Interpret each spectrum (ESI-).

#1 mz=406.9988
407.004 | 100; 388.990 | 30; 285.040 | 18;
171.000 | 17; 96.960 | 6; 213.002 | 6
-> [M-H]- of C16H12N2O7S2; a weak lead is Food Yellow 3 free acid, O=S(=O)(O)c1ccc(N=Nc2c(O)ccc3cc(S(=O)(=O)O)ccc23)cc1 or something close to it. Estimated probability 0.53. Retention 314 s. Collision energy 30.
Annotated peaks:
- 407.004: C16H11N2O7S2- (precursor)
- 388.990: C16H9N2O6S2-
- 285.040: C15H9O6-
- 96.960: HO4S-
Candidates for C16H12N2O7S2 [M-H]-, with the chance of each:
- Food Yellow 3 free acid, O=S(=O)(O)c1ccc(N=Nc2c(O)ccc3cc(S(=O)(=O)O)ccc23)cc1: 43%
- O=S(=O)(O)c1cccc(N=Nc2c(O)ccc3cc(S(=O)(=O)O)ccc23)c1: 6%
- something else: 51%

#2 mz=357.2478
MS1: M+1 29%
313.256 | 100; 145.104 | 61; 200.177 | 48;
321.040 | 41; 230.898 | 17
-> Tentative composition C17H33N4O4-. A better scan would help confirm this. Retention 314 s. Collision energy 30.

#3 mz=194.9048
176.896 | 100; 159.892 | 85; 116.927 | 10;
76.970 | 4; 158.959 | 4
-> Likely inorganic or metal-containing ion. Estimated probability 0.80. Retention 315 s. Collision energy 30.

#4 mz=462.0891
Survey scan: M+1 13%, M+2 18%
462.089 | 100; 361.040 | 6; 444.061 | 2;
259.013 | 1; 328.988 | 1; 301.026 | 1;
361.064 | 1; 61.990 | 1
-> Tentative composition C14H24NO14S-. A better scan would help confirm this. Estimated probability 0.76. Retention 316 s. Collision energy 30.
Annotated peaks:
- 462.089: C14H24NO14S- (precursor)
- 361.064: C10H17O14-
- 259.013: C6H11O9S-
Candidates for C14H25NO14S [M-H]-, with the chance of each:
- CC(=O)NC(C=O)C(O)C(OS(=O)(=O)OC(C=O)C(O)C(O)C(O)CO)C(O)CO: 30%
- CC(=O)NC(C=O)C(O)C(OC1OC(CO)C(O)C(O)C1O)C(O)COS(=O)(=O)O (in silico): 3%
- something else: 67%

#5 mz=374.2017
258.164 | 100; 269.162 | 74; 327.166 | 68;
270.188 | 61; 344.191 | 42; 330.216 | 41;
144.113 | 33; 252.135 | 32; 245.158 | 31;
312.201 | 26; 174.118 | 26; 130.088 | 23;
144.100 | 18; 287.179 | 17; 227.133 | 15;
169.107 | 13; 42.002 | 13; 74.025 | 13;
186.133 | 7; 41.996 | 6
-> Mass differences fit CH2O to 344.191, C5H7NO3 to 245.158. Low-mass fragments fit 74.025 C2H4NO2-. Retention 318 s. Collision energy 30.

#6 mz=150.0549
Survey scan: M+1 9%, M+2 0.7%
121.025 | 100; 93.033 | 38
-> Composition C8H8NO2-; not identified further. A better scan would help confirm this. Some main peaks are unassigned, so the spectrum may be mixed. Retention 318 s. Collision energy 30.

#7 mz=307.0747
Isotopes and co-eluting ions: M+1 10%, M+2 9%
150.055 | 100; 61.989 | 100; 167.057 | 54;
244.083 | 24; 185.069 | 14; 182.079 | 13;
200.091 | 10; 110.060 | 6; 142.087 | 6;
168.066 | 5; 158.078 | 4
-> Formula candidates: C14H15N2O4S- 0.58. Assuming C14H15N2O4S-: assigned ions: 168.066 C8H10NO3-, 150.055 C8H8NO2-, 110.060 C6H8NO-. Retention 318 s. Collision energy 30.

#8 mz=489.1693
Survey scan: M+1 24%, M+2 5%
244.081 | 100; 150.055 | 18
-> Possibly a dimer of the ion at 244.081. Formula candidates: C24H29N2O7S- 0.17. Retention 318 s. Collision energy 30.

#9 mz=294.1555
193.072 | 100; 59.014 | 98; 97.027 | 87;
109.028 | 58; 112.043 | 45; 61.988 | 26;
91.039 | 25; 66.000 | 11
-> Tentative composition C12H24NO7-. Another ion of the same compound would help confirm this. Estimated probability 0.61. Retention 319 s. Collision energy 30.
Annotated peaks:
- 193.072: C7H13O6-
- 109.028: C6H5O2-
- 91.039: C3H7O3-
- 66.000: C3NO-
- 59.014: C2H3O2-

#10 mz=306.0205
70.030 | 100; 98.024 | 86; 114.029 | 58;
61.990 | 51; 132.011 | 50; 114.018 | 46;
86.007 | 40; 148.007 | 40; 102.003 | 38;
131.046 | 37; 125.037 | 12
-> Tentative composition C9H12N3O5S2-. Estimated probability 0.51. Retention 320 s. Collision energy 30.
Annotated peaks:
- 148.007: C4H6NO3S-
- 132.011: C4H6NO2S-
- 131.046: C4H7N2O3-
- 125.037: C5H5N2O2-
- 114.029: C3H4N3O2-
- 114.018: C4H4NO3-
- 102.003: C3H4NOS-
- 98.024: C4H4NO2-
- 86.007: C3H4NS-
- 70.030: C3H4NO-

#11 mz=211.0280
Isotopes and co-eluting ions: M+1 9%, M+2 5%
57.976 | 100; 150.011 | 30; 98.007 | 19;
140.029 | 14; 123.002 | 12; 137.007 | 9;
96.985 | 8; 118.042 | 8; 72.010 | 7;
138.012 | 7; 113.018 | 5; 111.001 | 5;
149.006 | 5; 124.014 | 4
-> Ion C7H7N4O2S-, likely [M-H]- of C7H8N4O2S; structure open. Estimated probability 0.85. Retention 321 s. Collision energy 30.
Annotated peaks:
- 150.011: C6H4N3S-
- 140.029: C5H6N3S-
- 138.012: C5H4N3S-
- 124.014: C4H2N3O2-
- 123.002: C5H3N2S-
- 118.042: C6H4N3-
- 113.018: C4H5N2S-
- 111.001: C4H3N2S-
- 98.007: C4H4NS-
- 96.985: C3HN2S-
- 72.010: C2H2NO2-
- 57.976: CNS-

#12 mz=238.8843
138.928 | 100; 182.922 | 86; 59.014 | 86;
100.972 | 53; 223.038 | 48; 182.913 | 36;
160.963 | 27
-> Likely inorganic or metal-containing ion. Estimated probability 0.80. The spectrum may be mixed. Retention 321 s. Collision energy 30.

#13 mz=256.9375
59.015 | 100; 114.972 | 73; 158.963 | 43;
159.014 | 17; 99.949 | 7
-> Mass differences fit H3PO4 to 158.963. The spectrum may be mixed. Retention 321 s. Collision energy 30.

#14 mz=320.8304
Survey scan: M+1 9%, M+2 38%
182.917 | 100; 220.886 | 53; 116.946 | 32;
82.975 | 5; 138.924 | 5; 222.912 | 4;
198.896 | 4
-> Likely inorganic or metal-containing ion. Estimated probability 0.80. Retention 321 s. Collision energy 30.

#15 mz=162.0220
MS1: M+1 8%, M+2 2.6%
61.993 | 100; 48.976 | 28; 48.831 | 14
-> Tentative composition C5H8NO3S-. Some main peaks are unassigned, so the spectrum may be mixed. Retention 322 s. Collision energy 30.

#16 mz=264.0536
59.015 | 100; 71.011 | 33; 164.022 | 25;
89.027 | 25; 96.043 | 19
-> Tentative composition C9H14NO6S-. Estimated probability 0.56. Retention 322 s. Collision energy 30.
Annotated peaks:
- 59.015: C2H3O2-
Candidates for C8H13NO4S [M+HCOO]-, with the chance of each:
- CC1=NC2C(OC(CO)C(O)C2O)S1: 30%
- something else: 70%

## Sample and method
MS platform: ABI Sciex 6600 TripleTOF
This injection: method: HILIC, negative mode; run type: pooled QC; chromatography: HILIC; ACQUITY UPLC BEH Amide (100 x 2.1mm,1.7um); material: Holobiont; sample source: holobiont
Dataset: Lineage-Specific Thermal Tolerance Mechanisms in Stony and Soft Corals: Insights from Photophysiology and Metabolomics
